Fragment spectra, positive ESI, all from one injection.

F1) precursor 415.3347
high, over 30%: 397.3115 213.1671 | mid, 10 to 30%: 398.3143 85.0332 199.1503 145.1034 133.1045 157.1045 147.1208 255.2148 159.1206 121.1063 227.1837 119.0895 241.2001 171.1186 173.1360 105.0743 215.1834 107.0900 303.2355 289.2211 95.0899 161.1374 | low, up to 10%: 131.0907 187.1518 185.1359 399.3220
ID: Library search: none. No formula scored well. Eluted at 329 s.

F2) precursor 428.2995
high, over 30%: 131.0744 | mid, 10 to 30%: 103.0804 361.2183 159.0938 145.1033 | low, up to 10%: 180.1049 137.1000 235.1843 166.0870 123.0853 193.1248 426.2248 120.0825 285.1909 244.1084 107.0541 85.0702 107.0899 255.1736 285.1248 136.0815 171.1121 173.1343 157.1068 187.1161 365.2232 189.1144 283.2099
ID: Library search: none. No formula scored well. Eluted at 258 s.

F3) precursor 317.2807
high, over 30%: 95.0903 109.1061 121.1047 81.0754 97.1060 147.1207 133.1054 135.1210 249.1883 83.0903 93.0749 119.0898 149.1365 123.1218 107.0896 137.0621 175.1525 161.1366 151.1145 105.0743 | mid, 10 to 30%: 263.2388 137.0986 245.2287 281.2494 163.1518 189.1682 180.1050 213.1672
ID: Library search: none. No formula scored well. Eluted at 339 s.

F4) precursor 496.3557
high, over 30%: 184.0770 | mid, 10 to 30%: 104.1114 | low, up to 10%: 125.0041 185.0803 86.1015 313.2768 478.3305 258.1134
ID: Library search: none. Candidate ion formulas, none certain: C28H51NO4P+ (score 0.09, explains 68%). Eluted at 400 s.

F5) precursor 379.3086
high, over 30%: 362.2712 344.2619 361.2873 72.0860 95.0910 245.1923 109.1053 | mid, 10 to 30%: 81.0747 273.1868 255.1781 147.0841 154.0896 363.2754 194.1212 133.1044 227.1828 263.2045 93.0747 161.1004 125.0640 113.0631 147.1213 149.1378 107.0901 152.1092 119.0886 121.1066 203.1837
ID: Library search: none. No formula scored well. Eluted at 298 s.

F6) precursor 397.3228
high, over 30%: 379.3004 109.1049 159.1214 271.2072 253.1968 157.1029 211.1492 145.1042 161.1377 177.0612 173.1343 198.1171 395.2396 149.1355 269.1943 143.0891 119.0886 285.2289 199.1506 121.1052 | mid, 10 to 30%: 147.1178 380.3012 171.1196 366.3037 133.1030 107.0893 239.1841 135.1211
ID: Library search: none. No formula scored well. Eluted at 291 s.

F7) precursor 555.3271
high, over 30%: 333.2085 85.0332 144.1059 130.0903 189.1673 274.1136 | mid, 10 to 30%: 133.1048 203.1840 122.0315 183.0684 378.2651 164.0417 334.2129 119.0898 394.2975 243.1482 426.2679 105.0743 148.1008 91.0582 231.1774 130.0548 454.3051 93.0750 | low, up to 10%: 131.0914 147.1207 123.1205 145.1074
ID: Best ion formula, uncertain: C26H48N2NaO9+. The call may need more than this one scan. Eluted at 324 s.

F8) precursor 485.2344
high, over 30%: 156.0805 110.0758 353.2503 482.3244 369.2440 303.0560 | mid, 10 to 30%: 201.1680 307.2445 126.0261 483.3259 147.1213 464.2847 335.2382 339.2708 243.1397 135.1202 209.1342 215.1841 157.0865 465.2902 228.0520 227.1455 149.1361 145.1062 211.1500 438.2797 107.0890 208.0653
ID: Best ion formula, uncertain: C24H38O8P+. A better scan would help confirm this. Much of the strong signal is not assigned to this ion. Eluted at 274 s.

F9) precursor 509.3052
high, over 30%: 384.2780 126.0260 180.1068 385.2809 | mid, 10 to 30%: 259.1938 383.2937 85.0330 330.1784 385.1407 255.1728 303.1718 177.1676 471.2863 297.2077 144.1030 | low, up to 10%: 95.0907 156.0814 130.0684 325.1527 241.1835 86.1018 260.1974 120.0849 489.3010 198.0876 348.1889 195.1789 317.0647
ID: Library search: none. No formula scored well. Eluted at 263 s.

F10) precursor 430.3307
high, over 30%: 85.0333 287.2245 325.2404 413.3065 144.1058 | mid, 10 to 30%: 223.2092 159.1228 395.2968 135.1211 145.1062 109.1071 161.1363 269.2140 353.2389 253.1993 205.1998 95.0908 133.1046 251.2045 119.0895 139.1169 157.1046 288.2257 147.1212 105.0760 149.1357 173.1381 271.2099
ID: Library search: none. No formula scored well. Mass differences fit NH3 to 413.3065, H2O + NH3 to 395.2968. Eluted at 323 s.

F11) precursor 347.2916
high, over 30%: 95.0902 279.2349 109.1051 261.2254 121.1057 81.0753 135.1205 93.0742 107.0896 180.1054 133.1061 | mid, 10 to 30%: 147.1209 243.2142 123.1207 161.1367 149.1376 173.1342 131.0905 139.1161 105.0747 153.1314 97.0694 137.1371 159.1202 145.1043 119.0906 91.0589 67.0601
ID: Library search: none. No formula scored well. Eluted at 333 s.

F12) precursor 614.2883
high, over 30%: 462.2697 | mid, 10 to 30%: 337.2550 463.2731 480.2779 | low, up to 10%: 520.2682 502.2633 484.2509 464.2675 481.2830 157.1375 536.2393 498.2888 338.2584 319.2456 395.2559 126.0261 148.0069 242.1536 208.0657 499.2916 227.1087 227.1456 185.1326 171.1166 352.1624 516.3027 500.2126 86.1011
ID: Tentatively 3-Sulfocholyltaurine, CC(CCC(=O)NCCS(=O)(=O)O)C1CCC2C3C(O)CC4CC(OS(=O)(=O)O)CCC4(C)C3CC(O)C12C or a related isomer (C26H45NO10S2, [M+NH4]+). The selected precursor is its M+1 isotope peak. Eluted at 249 s.

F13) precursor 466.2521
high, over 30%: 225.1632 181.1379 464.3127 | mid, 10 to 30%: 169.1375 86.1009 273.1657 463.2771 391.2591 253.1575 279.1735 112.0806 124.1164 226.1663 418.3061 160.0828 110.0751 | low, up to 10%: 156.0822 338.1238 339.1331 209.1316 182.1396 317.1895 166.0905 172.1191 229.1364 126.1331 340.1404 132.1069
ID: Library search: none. No formula scored well. Eluted at 294 s.

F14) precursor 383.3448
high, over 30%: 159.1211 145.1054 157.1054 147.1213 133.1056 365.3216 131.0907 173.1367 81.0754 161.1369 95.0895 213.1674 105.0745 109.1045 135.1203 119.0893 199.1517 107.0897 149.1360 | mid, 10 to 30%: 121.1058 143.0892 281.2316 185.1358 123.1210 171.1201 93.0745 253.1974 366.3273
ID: Best ion formula, uncertain: C26H43N2+. The call may need more than this one scan. Much of the strong signal is not assigned to this ion. Eluted at 405 s.

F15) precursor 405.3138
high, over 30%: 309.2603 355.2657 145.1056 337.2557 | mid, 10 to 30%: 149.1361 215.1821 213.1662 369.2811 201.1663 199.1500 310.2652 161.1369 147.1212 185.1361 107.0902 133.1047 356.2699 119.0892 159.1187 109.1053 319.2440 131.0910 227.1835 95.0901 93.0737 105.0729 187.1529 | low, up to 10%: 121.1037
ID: Best ion formula, uncertain: C27H42NaO+. Another ion of the same compound would help confirm this. Much of the strong signal is not assigned to this ion. Eluted at 409 s.

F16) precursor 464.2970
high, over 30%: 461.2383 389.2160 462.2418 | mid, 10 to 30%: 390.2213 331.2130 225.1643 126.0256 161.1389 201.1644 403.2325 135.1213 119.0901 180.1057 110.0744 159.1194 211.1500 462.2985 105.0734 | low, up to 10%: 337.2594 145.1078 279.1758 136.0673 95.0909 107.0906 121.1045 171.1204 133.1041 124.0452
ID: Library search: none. No formula scored well. Eluted at 279 s.

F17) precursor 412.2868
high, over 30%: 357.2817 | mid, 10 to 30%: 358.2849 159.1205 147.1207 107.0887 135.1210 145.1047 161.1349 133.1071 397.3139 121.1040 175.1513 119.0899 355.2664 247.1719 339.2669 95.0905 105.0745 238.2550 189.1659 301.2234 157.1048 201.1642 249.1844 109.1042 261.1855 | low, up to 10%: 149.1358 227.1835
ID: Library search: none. Candidate ion formulas, none certain: C23H42NO3S+ (score 0.18, explains 62%). Eluted at 374 s.

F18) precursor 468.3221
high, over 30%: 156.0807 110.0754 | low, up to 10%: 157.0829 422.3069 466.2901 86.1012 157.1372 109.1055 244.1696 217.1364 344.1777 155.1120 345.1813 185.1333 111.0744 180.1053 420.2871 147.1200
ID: Tentatively CCC=CCC=CCC=CCC=CCC=CCCCCCC(=O)NC(Cc1ncc[nH]1)C(=O)O or a related isomer (C28H41N3O3, [M+H]+). A better scan would help confirm this. Eluted at 256 s.
Fragment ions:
156.0807 C11H10N+
Structure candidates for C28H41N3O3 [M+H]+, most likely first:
CCC=CCC=CCC=CCC=CCC=CCCCCCC(=O)NC(Cc1ncc[nH]1)C(=O)O (18%)
something else (82%)

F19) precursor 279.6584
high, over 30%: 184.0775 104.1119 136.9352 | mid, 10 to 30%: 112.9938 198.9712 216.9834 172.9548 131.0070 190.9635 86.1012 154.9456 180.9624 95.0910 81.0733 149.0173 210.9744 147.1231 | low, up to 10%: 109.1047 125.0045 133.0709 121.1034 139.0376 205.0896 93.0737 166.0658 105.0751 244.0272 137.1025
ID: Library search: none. No formula scored well. Eluted at 390 s.

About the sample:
Organism: Mus musculus
Mass spectrometer: impact
Latitude and longitude as deposited: 32.84 N, 117.26 W
Material: feces
Method: LC-MS C18 positive ESI, maXis Impact
Infection phase: post
Extract: 50% methanol
Health: Chagas disease (infected)
Treatment: Trypanosoma cruzi infection (CL+Luc)
Time: day 35 post-infection
Keywords: Chagas, fecal, Trypanosoma cruzi
MassIVE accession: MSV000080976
